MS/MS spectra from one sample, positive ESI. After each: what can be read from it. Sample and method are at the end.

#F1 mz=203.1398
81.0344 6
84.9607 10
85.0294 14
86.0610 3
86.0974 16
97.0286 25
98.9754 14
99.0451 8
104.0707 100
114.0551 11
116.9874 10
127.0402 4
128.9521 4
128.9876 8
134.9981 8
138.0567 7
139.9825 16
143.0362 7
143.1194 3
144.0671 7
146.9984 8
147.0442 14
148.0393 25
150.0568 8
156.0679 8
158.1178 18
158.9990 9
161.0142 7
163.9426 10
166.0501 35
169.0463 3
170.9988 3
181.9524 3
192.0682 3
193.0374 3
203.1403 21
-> Tentative composition C9H19N2O3+. (p = 0.63). RT 30 s.
Fragment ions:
- 81.0344 = C5H5O+ loss of C4H14N2O2
- 85.0294 = C4H5O2+ loss of C5H14N2O
- 86.0974 = C5H12N+ loss of C4H7NO3
- 97.0286 = C5H5O2+ loss of C4H14N2O
- 99.0451 = C5H7O2+ loss of C4H12N2O
- 104.0707 = C4H10NO2+ loss of C5H9NO
- 114.0551 = C5H8NO2+ loss of C4H11NO
- 158.1178 = C8H16NO2+ loss of CH3NO
- 203.1403 = C9H19N2O3+ precursor

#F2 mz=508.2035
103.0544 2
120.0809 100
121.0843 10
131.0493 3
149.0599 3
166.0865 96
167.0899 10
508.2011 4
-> Tentative composition C21H34NO13+. Another ion of the same compound would help confirm this. (p = 0.85). RT 32 s.
Fragment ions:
- 120.0809 = C8H10N+
- 166.0865 = C9H12NO2+
- 508.2011 = C21H34NO13+ precursor

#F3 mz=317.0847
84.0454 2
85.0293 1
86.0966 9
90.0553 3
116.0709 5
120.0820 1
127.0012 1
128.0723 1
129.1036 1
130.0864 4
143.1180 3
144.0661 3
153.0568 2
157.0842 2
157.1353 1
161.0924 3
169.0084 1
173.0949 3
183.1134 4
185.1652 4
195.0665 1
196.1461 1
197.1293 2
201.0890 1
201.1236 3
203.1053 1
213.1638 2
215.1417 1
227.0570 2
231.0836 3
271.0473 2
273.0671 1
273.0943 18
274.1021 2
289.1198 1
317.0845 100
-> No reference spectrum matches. No formula scored well. Losses from the precursor: CO2 to 273.0943, C3H2O3 to 231.0836. Fragments with one fitting formula: 144.0661 C6H10NO3+, 116.0709 C5H10NO2+, 90.0553 C3H8NO2+, 86.0966 C5H12N+, 85.0293 C4H5O2+, 84.0454 C4H6NO+. RT 32 s.

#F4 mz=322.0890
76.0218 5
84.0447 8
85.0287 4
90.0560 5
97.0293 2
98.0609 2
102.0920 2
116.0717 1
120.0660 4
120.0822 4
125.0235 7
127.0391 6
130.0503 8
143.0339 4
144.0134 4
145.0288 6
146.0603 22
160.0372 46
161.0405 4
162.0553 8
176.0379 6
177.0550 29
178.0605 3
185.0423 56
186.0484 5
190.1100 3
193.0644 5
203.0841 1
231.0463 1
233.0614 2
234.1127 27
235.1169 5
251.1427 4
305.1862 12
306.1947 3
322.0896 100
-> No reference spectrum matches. No formula scored well. Losses from the precursor: C6H10O5 to 160.0372. Fragments with one fitting formula: 130.0503 C5H8NO3+, 120.0660 C4H10NO3+, 90.0560 C3H8NO2+, 85.0287 C4H5O2+, 84.0447 C4H6NO+. RT 33 s.

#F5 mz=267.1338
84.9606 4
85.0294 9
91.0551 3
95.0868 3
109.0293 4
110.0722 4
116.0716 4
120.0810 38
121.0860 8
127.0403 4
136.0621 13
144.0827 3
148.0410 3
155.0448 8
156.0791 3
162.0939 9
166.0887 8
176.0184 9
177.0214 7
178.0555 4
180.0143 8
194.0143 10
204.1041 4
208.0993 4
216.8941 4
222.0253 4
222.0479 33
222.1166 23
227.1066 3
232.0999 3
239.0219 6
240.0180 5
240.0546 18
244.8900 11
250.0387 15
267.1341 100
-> Tentative composition C13H19N2O4+. This scan alone may not settle the call. RT 33 s.

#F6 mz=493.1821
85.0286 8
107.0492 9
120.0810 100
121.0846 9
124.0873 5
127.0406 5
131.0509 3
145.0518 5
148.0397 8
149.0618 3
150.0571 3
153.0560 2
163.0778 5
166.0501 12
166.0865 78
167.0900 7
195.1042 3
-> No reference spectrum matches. No formula scored well. Fragments with one fitting formula: 120.0810 C8H10N+, 85.0286 C4H5O2+. RT 33 s.

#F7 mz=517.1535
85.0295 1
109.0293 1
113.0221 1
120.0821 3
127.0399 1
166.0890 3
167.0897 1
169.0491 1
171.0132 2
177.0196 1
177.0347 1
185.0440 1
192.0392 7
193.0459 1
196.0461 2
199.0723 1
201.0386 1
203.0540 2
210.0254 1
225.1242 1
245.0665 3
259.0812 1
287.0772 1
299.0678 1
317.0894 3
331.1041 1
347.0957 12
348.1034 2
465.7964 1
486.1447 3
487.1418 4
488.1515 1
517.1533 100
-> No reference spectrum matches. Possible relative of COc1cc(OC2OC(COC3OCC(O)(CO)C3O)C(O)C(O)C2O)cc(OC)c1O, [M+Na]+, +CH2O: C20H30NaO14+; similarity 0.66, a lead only. No formula scored well. Losses from the precursor: CH2O to 487.1418. Fragments with one fitting formula: 127.0399 C6H7O3+, 109.0293 C6H5O2+. RT 34 s.

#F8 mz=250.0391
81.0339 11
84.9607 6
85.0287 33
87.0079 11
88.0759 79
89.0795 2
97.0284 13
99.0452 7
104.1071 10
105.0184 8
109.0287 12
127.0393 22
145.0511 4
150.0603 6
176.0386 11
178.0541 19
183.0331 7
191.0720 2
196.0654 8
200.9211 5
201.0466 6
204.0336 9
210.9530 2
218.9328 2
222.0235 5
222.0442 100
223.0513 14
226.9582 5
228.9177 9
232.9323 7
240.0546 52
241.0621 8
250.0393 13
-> Probably not a sample metabolite as such: calcium adduct ion, CaC10H12NO4+. This scan alone may not settle the call. (p = 0.74). RT 34 s.

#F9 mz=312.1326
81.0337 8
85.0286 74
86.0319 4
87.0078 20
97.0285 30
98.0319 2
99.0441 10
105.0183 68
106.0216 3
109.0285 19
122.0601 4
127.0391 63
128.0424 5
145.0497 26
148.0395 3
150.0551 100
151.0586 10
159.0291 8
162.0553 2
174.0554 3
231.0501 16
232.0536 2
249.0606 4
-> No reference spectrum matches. No formula scored well. Fragments with one fitting formula: 105.0183 C3H5O4+, 87.0078 C3H3O3+, 85.0286 C4H5O2+. RT 34 s.

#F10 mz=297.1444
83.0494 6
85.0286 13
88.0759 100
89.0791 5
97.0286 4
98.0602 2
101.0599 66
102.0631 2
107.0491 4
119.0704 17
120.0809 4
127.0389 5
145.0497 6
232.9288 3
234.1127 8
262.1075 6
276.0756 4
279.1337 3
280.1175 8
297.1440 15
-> Tentative composition C14H21N2O5+. The call may need more than this one scan. (p = 0.69). RT 35 s.
Fragment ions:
- 83.0494 = C5H7O+
- 85.0286 = C4H5O2+
- 88.0759 = C4H10NO+
- 101.0599 = C5H9O2+ loss of C9H12N2O3
- 107.0491 = C7H7O+ loss of C7H14N2O4
- 119.0704 = C5H11O3+ loss of C9H10N2O2
- 120.0809 = C8H10N+ loss of C6H11NO5
- 127.0389 = C6H7O3+ loss of C8H14N2O2
- 145.0497 = C6H9O4+ loss of C8H12N2O
- 234.1127 = C13H16NO3+ loss of CH5NO2
- 262.1075 = C14H16NO4+ loss of H2O + NH3
- 280.1175 = C14H18NO5+ loss of NH3
- 297.1440 = C14H21N2O5+ precursor

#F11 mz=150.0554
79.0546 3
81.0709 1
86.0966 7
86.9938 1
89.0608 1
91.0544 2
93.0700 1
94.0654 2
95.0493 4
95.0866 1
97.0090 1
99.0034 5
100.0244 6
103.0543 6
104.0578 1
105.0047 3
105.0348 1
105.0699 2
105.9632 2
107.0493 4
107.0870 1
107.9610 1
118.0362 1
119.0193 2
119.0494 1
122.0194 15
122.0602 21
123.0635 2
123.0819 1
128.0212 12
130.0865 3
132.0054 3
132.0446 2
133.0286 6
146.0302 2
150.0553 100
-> C8H8NO2+; most likely C8H7NO2 as [M+H]+. No structure assigned. RT 35 s.

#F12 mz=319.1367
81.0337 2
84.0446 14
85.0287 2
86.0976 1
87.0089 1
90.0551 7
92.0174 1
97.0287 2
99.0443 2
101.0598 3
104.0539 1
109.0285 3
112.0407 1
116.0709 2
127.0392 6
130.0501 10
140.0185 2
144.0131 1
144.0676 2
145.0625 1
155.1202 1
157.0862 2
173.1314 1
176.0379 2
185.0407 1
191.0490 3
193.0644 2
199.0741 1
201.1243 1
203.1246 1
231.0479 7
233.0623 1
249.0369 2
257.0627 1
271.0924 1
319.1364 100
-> Tentative composition C12H24NaO8+. This scan alone may not settle the call. RT 36 s.

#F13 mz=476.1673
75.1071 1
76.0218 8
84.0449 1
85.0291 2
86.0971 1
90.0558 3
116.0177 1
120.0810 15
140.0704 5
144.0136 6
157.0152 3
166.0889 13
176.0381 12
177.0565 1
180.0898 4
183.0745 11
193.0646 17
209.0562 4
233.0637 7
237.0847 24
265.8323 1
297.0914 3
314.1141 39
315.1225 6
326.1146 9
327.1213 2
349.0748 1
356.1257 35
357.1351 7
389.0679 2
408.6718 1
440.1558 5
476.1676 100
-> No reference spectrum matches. No formula scored well. Losses from the precursor: C6H10O5 to 314.1141. Fragments with one fitting formula: 120.0810 C8H10N+, 90.0558 C3H8NO2+, 85.0291 C4H5O2+. RT 36 s.

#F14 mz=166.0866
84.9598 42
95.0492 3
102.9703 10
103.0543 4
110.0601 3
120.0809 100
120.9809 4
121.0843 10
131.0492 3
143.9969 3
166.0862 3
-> Likely Phenylalanine, NC(Cc1ccccc1)C(=O)O (C9H11NO2, [M+H]+). (p = 0.83). RT 38 s.
Fragment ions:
- 120.0809 = C8H10N+ phenylalanine immonium
- 166.0862 = C9H12NO2+ precursor
Possible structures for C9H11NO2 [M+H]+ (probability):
- 83% Phenylalanine, NC(Cc1ccccc1)C(=O)O
- 17% other

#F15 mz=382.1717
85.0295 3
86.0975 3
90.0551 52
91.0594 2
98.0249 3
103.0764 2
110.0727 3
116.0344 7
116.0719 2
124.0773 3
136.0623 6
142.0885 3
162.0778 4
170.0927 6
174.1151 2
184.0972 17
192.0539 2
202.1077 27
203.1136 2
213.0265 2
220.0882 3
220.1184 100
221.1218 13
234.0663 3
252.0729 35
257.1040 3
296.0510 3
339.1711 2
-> Tentatively CC(C)(COC1OC(CO)C(O)C(O)C1O)C(O)C(=O)NCCC(=O)O or a related isomer (C15H27NO10, [M+H]+). Class: Fatty Acyls. (p = 0.57). RT 38 s.
Fragment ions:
- 90.0551 = C3H8NO2+
- 116.0344 = C4H6NO3+
- 184.0972 = C9H14NO3+ loss of C6H14O7
- 202.1077 = C9H16NO4+ loss of C6H12O6
- 220.1184 = C9H18NO5+ loss of C6H10O5
- 252.0729 = C8H14NO8+ loss of C7H14O2

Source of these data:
Organism: Zea mays
Mass spectrometer: Q-Exactive
Preparation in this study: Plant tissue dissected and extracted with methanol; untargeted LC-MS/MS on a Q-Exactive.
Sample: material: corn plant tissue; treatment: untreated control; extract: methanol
Data set: Corn-Bacillus Interaction V
Accession: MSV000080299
